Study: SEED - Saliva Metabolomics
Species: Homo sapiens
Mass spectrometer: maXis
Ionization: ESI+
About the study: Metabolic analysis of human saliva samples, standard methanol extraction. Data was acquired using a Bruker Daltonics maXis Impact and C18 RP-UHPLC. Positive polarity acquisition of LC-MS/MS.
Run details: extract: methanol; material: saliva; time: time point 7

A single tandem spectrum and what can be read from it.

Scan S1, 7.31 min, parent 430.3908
# Tall [>40%]
428.3725; 311.2931 [C20H39O2+ (loss of C5H13NO2)]; 85.0290 [C4H5O2+]
# Medium [10-40%]
369.2999; 267.2682 [C18H35O+ (loss of C7H17NO3)]; 144.1036 [C7H14NO2+]
# Short [<10%]
376.2707; 370.3073; 312.3002; 285.2915; 111.1174; 97.1039; 86.0316; 81.0688
Best ion formula, uncertain: C25H52NO4+. (p = 0.72)
